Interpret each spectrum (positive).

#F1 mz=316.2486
95.0858;33 (C7H11+)
97.0649;78 (C6H9O+)
109.0651;33 (C7H9O+)
109.1015;36 (C8H13+)
113.0599;32 (C6H9O2+)
117.0548;49 (C5H9O3+)
121.1013;30
123.0805;35
125.0962;28 (C8H13O+)
133.1012;30
137.0965;33 (C9H13O+)
139.0755;100 (C8H11O2+)
155.1070;55 (C9H15O2+)
161.1323;28 (C12H17+)
171.1020;65 (C9H15O3+)
189.0915;28
193.0870;32
203.1432;54 (C14H19O+)
207.1020;47
221.1539;29 (C14H21O2+ (loss of C3H13NO2))
231.1384;56
235.0968;59
235.1693;29 (C15H23O2+ (loss of C2H11NO2))
239.1281;29
249.1491;60
267.1246;49
267.1588;64
281.1750;31
ID: Likely formula C17H30O4 ([M+NH4]+, ion C17H34NO4+). Elutes at 7.7 min.

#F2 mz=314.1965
107.0856;29 (C8H11+)
113.0598;29 (C6H9O2+)
117.0700;31 (C9H9+)
123.0803;25
123.1172;31 (C9H15+)
125.0962;63 (C8H13O+)
137.0963;24 (C9H13O+)
145.0652;21 (C10H9O+)
145.1012;31 (C11H13+)
153.0549;58 (C8H9O3+)
159.1171;33 (C12H15+)
173.0601;20
177.0913;100
182.1542;37 (C11H20NO+)
187.1119;24 (C13H15O+)
201.1276;33 (C14H17O+)
205.0865;59
205.1225;29 (C13H17O2+)
219.1384;55 (C14H19O2+ (loss of C2H9NO3))
229.1225;21 (C15H17O2+ (loss of CH11NO3))
237.1136;29
239.1284;31 (C13H19O4+ (loss of C3H9NO))
247.1334;55 (C15H19O3+ (loss of CH9NO2))
251.1647;23 (C15H23O3+ (loss of CH5NO2))
261.1487;38 (C16H21O3+ (loss of 2 H2O + NH3))
265.1438;69 (C15H21O4+ (loss of CH7NO))
279.1595;67 (C16H23O4+ (loss of H2O + NH3))
297.1702;53 (C16H25O5+ (loss of NH3))
ID: Best ion formula, uncertain: C16H28NO5+. Elutes at 7.8 min.

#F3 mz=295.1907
81.0701;31 (C6H9+)
93.0700;35 (C7H9+)
95.0856;56 (C7H11+)
97.0649;84 (C6H9O+)
107.0857;50 (C8H11+)
109.1013;40 (C8H13+)
119.0857;40 (C9H11+)
121.1015;54
123.0806;100
131.0857;50 (C10H11+)
133.1014;59
145.1014;33 (C11H13+)
157.1009;34 (C12H13+)
159.1172;32 (C12H15+)
161.0968;38 (C11H13O+)
172.1416;36
175.1122;35 (C12H15O+)
177.0912;33 (C11H13O2+)
179.1071;33 (C11H15O2+)
185.0964;33
199.1484;46 (C15H19+ (loss of C2H8O4))
203.1071;42
217.1229;49 (C14H17O2+ (loss of C3H10O2))
217.1579;31
245.1540;57 (C16H21O2+ (loss of CH6O2))
263.1281;30
277.2144;32
295.1895;52 (C17H27O4+ (precursor))
ID: Likely formula C17H26O4 ([M+H]+, ion C17H27O4+). A better scan would help confirm this. Elutes at 7.9 min.

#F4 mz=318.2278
88.0759;25 (C4H10NO+)
99.0442;24 (C5H7O2+)
109.0650;18 (C7H9O+)
109.1012;24 (C8H13+)
114.0915;16 (C6H12NO+)
125.0962;16 (C8H13O+)
131.0854;15 (C10H11+)
132.1021;99 (C6H14NO2+)
143.1069;14 (C8H15O2+)
149.0962;14 (C10H13O+)
150.1127;100 (C6H16NO3+)
151.1482;16 (C11H19+)
171.1020;19 (C9H15O3+)
191.1069;24
191.1800;19 (C14H23+)
209.1172;18
209.1904;36 (C14H25O+)
223.1334;16 (C13H19O3+ (loss of C3H13NO2))
233.1538;55 (C15H21O2+ (loss of CH11NO3))
237.1852;21 (C15H25O2+ (loss of CH7NO3))
241.1440;20 (C13H21O4+ (loss of C3H11NO))
251.1281;14
251.1649;15 (C15H23O3+ (loss of CH9NO2))
265.1802;25 (C16H25O3+ (loss of 2 H2O + NH3))
269.1388;25
274.2746;37
283.1903;19 (C16H27O4+ (loss of H2O + NH3))
301.2026;22
ID: Best ion formula, uncertain: C16H32NO5+. Elutes at 8.0 min.

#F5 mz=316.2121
88.0760;12 (C4H10NO+)
97.0649;22 (C6H9O+)
109.1015;10 (C8H13+)
112.0758;12 (C6H10NO+)
113.0598;27 (C6H9O2+)
119.0858;18 (C9H11+)
121.1013;13
130.0864;100 (C6H12NO2+)
133.1014;23
139.0756;53 (C8H11O2+)
148.0969;27 (C6H14NO3+)
161.0958;16 (C11H13O+)
165.0913;10 (C10H13O2+)
179.1070;14
189.1273;9 (C13H17O+)
193.1226;78
203.1431;16 (C14H19O+)
207.1027;18
207.1380;11 (C13H19O2+)
221.1176;9 (C13H17O3+ (loss of C3H13NO2))
221.1539;11 (C14H21O2+ (loss of C2H9NO3))
231.1388;12 (C15H19O2+ (loss of CH11NO3))
239.1286;49 (C13H19O4+ (loss of C3H11NO))
239.2004;9 (C15H27O2+ (loss of CH3NO3))
249.1493;25 (C15H21O3+ (loss of CH9NO2))
254.2483;19
267.1237;9
267.1594;36 (C15H23O4+ (loss of CH7NO))
ID: Best ion formula, uncertain: C16H30NO5+. Elutes at 8.2 min.

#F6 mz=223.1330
79.0545;11 (C6H7+)
81.0702;8 (C6H9+)
91.0544;9 (C7H7+)
93.0700;26 (C7H9+)
95.0857;13 (C7H11+)
105.0701;16 (C8H9+)
107.0493;11 (C7H7O+)
107.0856;29 (C8H11+)
109.1013;8 (C8H13+)
117.0701;7 (C9H9+)
119.0857;14 (C9H11+)
121.0649;13 (C8H9O+)
121.1013;39
131.0857;68 (C10H11+ (loss of C3H8O3))
135.0806;9 (C9H11O+ (loss of C4H8O2))
135.1169;16 (C10H15+ (loss of C3H4O3))
145.1014;67 (C11H13+ (loss of C2H6O3))
147.0807;13 (C10H11O+ (loss of C3H8O2))
147.1170;15 (C11H15+ (loss of C2H4O3))
149.0963;66 (C10H13O+ (loss of C3H6O2))
163.1119;51 (C11H15O+ (loss of C2H4O2))
167.0706;8 (C9H11O3+ (loss of C4H8))
173.0965;7 (C12H13O+ (loss of CH6O2))
187.1485;12
191.1069;29 (C12H15O2+ (loss of CH4O))
205.1235;16 (C13H17O2+ (loss of H2O))
205.1589;100
223.1331;27 (C13H19O3+ (precursor))
ID: The ion is C13H19O3+. Elutes at 8.2 min.

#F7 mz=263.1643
105.0700;3 (C8H9+)
107.0857;3 (C8H11+)
119.0858;6 (C9H11+)
121.1013;3
123.0805;3
133.1013;6
135.0806;5 (C9H11O+)
137.0964;5 (C9H13O+)
143.0856;3 (C11H11+)
145.1017;2 (C11H13+)
147.0807;11 (C10H11O+)
157.1016;5 (C12H13+)
159.1169;6 (C12H15+)
161.0963;11 (C11H13O+)
161.1328;2 (C12H17+)
163.0756;2 (C10H11O2+)
171.0809;3
185.0965;6 (C13H13O+ (loss of C3H10O2))
185.1326;6 (C14H17+ (loss of C2H6O3))
189.0912;8 (C12H13O2+ (loss of C4H10O))
203.1071;3 (C13H15O2+ (loss of C3H8O))
203.1433;8 (C14H19O+ (loss of C2H4O2))
207.1019;7 (C12H15O3+ (loss of C4H8))
217.1225;4 (C14H17O2+ (loss of C2H6O))
227.1433;2 (C16H19O+ (loss of 2 H2O))
231.1020;12
245.1540;10 (C16H21O2+ (loss of H2O))
263.1646;100 (C16H23O3+ (precursor))
ID: The ion is C16H23O3+. Elutes at 8.3 min.

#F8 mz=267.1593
97.0649;6 (C6H9O+)
105.0700;3
109.0649;6 (C7H9O+)
119.0857;5 (C9H11+)
121.1012;3
123.0806;7
133.0649;24 (C9H9O+)
135.0805;20 (C9H11O+)
139.0755;12 (C8H11O2+)
147.0806;33 (C10H11O+)
161.0599;9
165.0912;8 (C10H13O2+)
169.0861;8 (C9H13O3+ (loss of C6H10O))
175.0755;19
193.0862;100 (C11H13O3+ (loss of C4H10O))
207.1018;86 (C12H15O3+ (loss of C3H8O))
235.0968;16
267.1595;3 (C15H23O4+ (precursor))
ID: Likely formula C15H22O4 ([M+H]+, ion C15H23O4+). Elutes at 8.4 min.

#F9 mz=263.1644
81.0702;4 (C6H9+)
105.0700;3 (C8H9+)
107.0857;3 (C8H11+)
109.0651;3 (C7H9O+)
119.0857;8 (C9H11+)
121.1013;3
123.0808;4
133.1013;7
135.0804;5 (C9H11O+)
143.0857;4 (C11H11+)
147.0807;11 (C10H11O+)
157.1015;5 (C12H13+)
159.1170;6 (C12H15+)
161.0964;10 (C11H13O+)
163.0757;3 (C10H11O2+)
175.1123;3 (C12H15O+ (loss of C4H8O2))
185.0967;5 (C13H13O+ (loss of C3H10O2))
185.1327;5 (C14H17+ (loss of C2H6O3))
189.0913;9 (C12H13O2+ (loss of C4H10O))
189.1275;3 (C13H17O+ (loss of C3H6O2))
203.0704;17
203.1071;4 (C13H15O2+ (loss of C3H8O))
203.1434;9 (C14H19O+ (loss of C2H4O2))
207.1019;8 (C12H15O3+ (loss of C4H8))
227.1432;3 (C16H19O+ (loss of 2 H2O))
231.1018;3
245.1540;9 (C16H21O2+ (loss of H2O))
263.1645;100 (C16H23O3+ (precursor))
ID: The ion is C16H23O3+. Elutes at 8.4 min.

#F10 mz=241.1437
93.0700;32 (C7H9+)
107.0857;54 (C8H11+)
121.0650;38 (C8H9O+)
121.1014;50
123.0806;19
123.1171;31 (C9H15+)
131.0857;65 (C10H11+)
135.0442;40
135.1170;22 (C10H15+)
139.0392;30 (C7H7O3+)
145.1014;54 (C11H13+ (loss of C2H8O4))
149.0602;35
149.0964;100 (C10H13O+ (loss of C3H8O3))
163.1121;60 (C11H15O+ (loss of C2H6O3))
165.0549;67
165.1278;26 (C11H17O+ (loss of C2H4O3))
167.0708;25 (C9H11O3+ (loss of C4H10O))
167.1071;42 (C10H15O2+ (loss of C3H6O2))
177.0549;43
181.0869;20 (C10H13O3+ (loss of C3H8O))
181.1225;21 (C11H17O2+ (loss of C2H4O2))
191.1071;50 (C12H15O2+ (loss of CH6O2))
195.0653;64
209.0813;49
209.1175;18 (C12H17O3+ (loss of CH4O))
213.0760;60
223.1331;26 (C13H19O3+ (loss of H2O))
227.0919;56
ID: Likely formula C13H20O4 ([M+H]+, ion C13H21O4+). Elutes at 8.4 min.
Chance of each structure for C13H20O4 [M+H]+: 0.29 methyl tuberonate, COC(=O)CC1CCC(=O)C1CC=CCCO; 0.05 Zopfiellin B, COC(=O)CCC(C)C1=CC(=O)C(C)(O)CC1; 0.66 not listed

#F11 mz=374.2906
81.0702;8 (C6H9+)
93.0700;7 (C7H9+)
95.0493;100 (C6H7O+)
95.0857;11 (C7H11+)
97.0651;9 (C6H9O+)
107.0856;10 (C8H11+)
109.0651;9 (C7H9O+)
109.1016;9 (C8H13+)
113.0598;8 (C6H9O2+)
115.0391;54 (C5H7O3+)
121.1012;11
123.0808;12
129.0548;7 (C6H9O3+)
131.0855;8 (C10H11+)
135.0807;9 (C9H11O+)
137.0965;8 (C9H13O+)
139.0758;11 (C8H11O2+)
145.1014;9 (C11H13+)
147.0654;18 (C6H11O4+)
149.0967;8 (C10H13O+)
153.0914;10 (C9H13O2+)
167.1069;7 (C10H15O2+)
169.0860;9 (C9H13O3+)
181.0861;10 (C10H13O3+)
223.1335;10
261.1853;6 (C17H25O2+)
293.1383;7
307.1914;7
ID: Best ion formula, uncertain: C20H40NO5+. Elutes at 8.5 min.

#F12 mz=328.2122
95.0856;15 (C7H11+)
97.0649;32 (C6H9O+)
107.0858;18 (C8H11+)
109.0651;14 (C7H9O+)
109.1013;21 (C8H13+)
115.0756;37 (C6H11O2+)
116.0790;19
121.1015;14
123.0807;34
131.0857;28 (C10H11+)
137.0963;20 (C9H13O+)
139.0759;14 (C8H11O2+)
147.1170;16 (C11H15+)
151.1115;14 (C10H15O+)
159.0808;44 (C11H11O+)
177.0910;18 (C11H13O2+)
187.0755;23
191.1070;100
219.1022;77
219.1746;22 (C15H23O+)
237.1856;27 (C15H25O2+ (loss of C2H5NO3))
247.1697;45 (C16H23O2+ (loss of CH7NO3))
251.1282;42 (C14H19O4+ (loss of C3H11NO))
251.1638;16 (C15H23O3+ (loss of C2H7NO2))
252.1670;14
261.1488;27 (C16H21O3+ (loss of CH9NO2))
265.1804;72 (C16H25O3+ (loss of CH5NO2))
283.1911;62 (C16H27O4+ (loss of CH3NO))
ID: Best ion formula, uncertain: C17H30NO5+. Another ion of the same compound would help confirm this. Elutes at 8.5 min.

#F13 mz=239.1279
81.0701;14 (C6H9+)
91.0543;22 (C7H7+)
93.0700;20 (C7H9+)
99.0807;14 (C6H11O+)
105.0699;20 (C8H9+)
107.0856;19 (C8H11+)
109.0651;13 (C7H9O+)
119.0857;37 (C9H11+)
121.1013;20
123.0806;54
131.0860;18 (C10H11+)
133.1013;42
137.0599;49 (C8H9O2+)
137.0964;16 (C9H13O+)
145.1014;27 (C11H13+ (loss of C2H6O4))
147.0807;33 (C10H11O+ (loss of C3H8O3))
151.0754;14 (C9H11O2+ (loss of C4H8O2))
151.1118;19 (C10H15O+ (loss of C3H4O3))
161.0964;31 (C11H13O+ (loss of C2H6O3))
161.1329;22 (C12H17+ (loss of CH2O4))
165.0549;85 (C9H9O3+ (loss of C4H10O))
165.0734;85
165.0911;28 (C10H13O2+ (loss of C3H6O2))
179.1069;46 (C11H15O2+ (loss of C2H4O2))
189.0909;17 (C12H13O2+ (loss of CH6O2))
205.1229;16
207.1017;100 (C12H15O3+ (loss of CH4O))
239.1287;19 (C13H19O4+ (precursor))
ID: Likely formula C13H18O4 ([M+H]+, ion C13H19O4+). Elutes at 8.7 min.

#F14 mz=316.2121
81.0701;4
87.0443;6 (C4H7O2+)
97.0647;4 (C6H9O+)
107.0857;4
109.1016;5 (C8H13+)
113.0599;7 (C6H9O2+)
119.0858;4
121.1009;5
123.0805;4
133.1013;9
137.0600;6 (C8H9O2+)
139.0756;5 (C8H11O2+)
147.0805;6 (C10H11O+)
153.0550;4
161.0962;5 (C11H13O+)
165.0549;27 (C9H9O3+)
165.0912;4 (C10H13O2+)
179.1070;18
193.1225;8
207.1019;79
211.1332;15 (C12H19O3+)
221.1537;4 (C14H21O2+ (loss of C2H9NO3))
239.1281;100 (C13H19O4+ (loss of C3H11NO))
249.1486;5 (C15H21O3+ (loss of CH9NO2))
256.2632;7
267.1594;5 (C15H23O4+ (loss of CH7NO))
271.1532;6
299.1854;6 (C16H27O5+ (loss of NH3))
ID: Best ion formula, uncertain: C16H30NO5+. Elutes at 8.8 min.

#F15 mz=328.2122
95.0856;16 (C7H11+)
97.0649;15 (C6H9O+)
105.0337;15 (C7H5O+)
107.0858;15 (C8H11+)
109.1014;25 (C8H13+)
113.0599;13 (C6H9O2+)
121.1015;17
123.0807;34
135.0807;12 (C9H11O+)
137.0962;25 (C9H13O+)
140.1071;33
141.0911;15 (C8H13O2+)
158.1178;100 (C8H16NO2+)
176.1284;46 (C8H18NO3+)
177.0913;16 (C11H13O2+)
177.1276;14 (C12H17O+)
191.1070;23
209.1174;26 (C12H17O3+)
219.1020;22
235.1333;46 (C14H19O3+ (loss of C3H11NO2))
237.1125;19
251.1280;14 (C14H19O4+ (loss of C3H11NO))
253.1803;31 (C15H25O3+ (loss of C2H5NO2))
261.1488;18 (C16H21O3+ (loss of CH9NO2))
293.1750;23 (C17H25O4+ (loss of H2O + NH3))
293.2113;13
310.2388;14
311.2220;16
ID: Best ion formula, uncertain: C17H30NO5+. Elutes at 8.8 min.

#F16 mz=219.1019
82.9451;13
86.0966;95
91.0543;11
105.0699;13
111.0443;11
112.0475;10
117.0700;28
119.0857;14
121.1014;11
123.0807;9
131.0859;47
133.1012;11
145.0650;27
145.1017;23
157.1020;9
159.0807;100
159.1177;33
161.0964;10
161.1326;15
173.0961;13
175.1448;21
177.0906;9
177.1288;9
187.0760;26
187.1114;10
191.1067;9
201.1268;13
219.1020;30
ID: Neutral losses: CH4O to 187.0760, CH2O2 to 173.0961, C2H4O2 to 159.0807, C2H2O3 to 145.1017. Fragments with one fitting formula: 145.1017 C11H13+, 131.0859 C10H11+, 119.0857 C9H11+, 117.0700 C9H9+, 111.0443 C6H7O2+, 105.0699 C8H9+, 91.0543 C7H7+, 86.0966 C5H12N+. Elutes at 8.8 min.

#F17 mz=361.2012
79.0545;12 (C6H7+)
81.0700;16 (C6H9+)
93.0701;16 (C7H9+)
95.0856;13 (C7H11+)
97.0649;23 (C6H9O+)
101.0599;10 (C5H9O2+)
105.0699;14 (C8H9+)
107.0854;21 (C8H11+)
109.0651;17 (C7H9O+)
113.0600;12 (C6H9O2+)
119.0859;11 (C9H11+)
121.0649;14 (C8H9O+)
121.1012;36
123.0807;21
127.0391;40 (C6H7O3+)
133.1012;25
135.0805;11 (C9H11O+)
135.1169;30 (C10H15+)
136.1205;12
159.1172;11 (C12H15+)
161.0962;15 (C11H13O+)
217.1591;28 (C15H21O+)
266.1830;11
269.1544;11 (C18H21O2+ (loss of C3H8O3))
294.1786;25
312.1893;55
329.1750;17 (C20H25O4+ (loss of CH4O))
361.2003;100 (C21H29O5+ (precursor))
ID: Best ion formula, uncertain: C21H29O5+. Elutes at 8.9 min.
Chance of each structure for C21H28O5 [M+H]+: 0.24 Aldosterone, CC12CCC(=O)C=C1CCC1C2C(O)CC2(C=O)C(C(=O)CO)CCC12; 0.06 CC12CCC(=O)C=C1CCC1C2CCC2(C=O)C(C(=O)C(O)O)CCC12; 0.70 not listed

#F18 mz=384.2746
79.0545;18 (C6H7+)
81.0701;25 (C6H9+)
91.0544;25 (C7H7+)
93.0700;25 (C7H9+)
95.0856;26 (C7H11+)
97.0649;28 (C6H9O+)
99.0443;23 (C5H7O2+)
101.0597;29 (C5H9O2+)
105.0701;25 (C8H9+)
107.0856;21 (C8H11+)
109.0649;39 (C7H9O+)
109.1015;28 (C8H13+)
111.0806;20 (C7H11O+)
113.0597;19 (C6H9O2+)
117.0699;23 (C9H9+)
119.0856;34 (C9H11+)
121.1012;54
123.0805;100
124.0838;31
131.0857;25 (C10H11+)
133.1012;19
137.0960;20 (C9H13O+)
139.0755;42 (C8H11O2+)
145.1014;25 (C11H13+)
147.1171;21 (C11H15+)
159.1169;24 (C12H15+)
169.0864;48 (C9H13O3+)
170.0895;31
ID: Likely formula C21H34O5 ([M+NH4]+, ion C21H38NO5+). A better scan would help confirm this. Elutes at 9.1 min.

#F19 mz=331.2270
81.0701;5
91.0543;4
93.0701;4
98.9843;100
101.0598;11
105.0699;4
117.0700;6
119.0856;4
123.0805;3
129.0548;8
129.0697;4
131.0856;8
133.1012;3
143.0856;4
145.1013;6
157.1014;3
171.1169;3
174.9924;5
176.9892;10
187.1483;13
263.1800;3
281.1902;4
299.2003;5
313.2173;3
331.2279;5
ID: The ion is C21H31O3+. Much of the strong signal is not assigned to this ion. Elutes at 9.2 min.

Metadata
Organism: Pseudo-nitzschia cuspidata
Acquired on: Q Exactive
Study design: Cultures of the diatom Pseudo-nitzschia cuspidata treated with jasmonic acid were analysed by LC-MS on a Q Exactive, alongside domoic acid and related standards, blanks and QC runs.
Method: Q Exactive
Treatment: jasmonic acid
Study: 220420 PcuspJA EnvMetabOrbi
Tags: Ocean
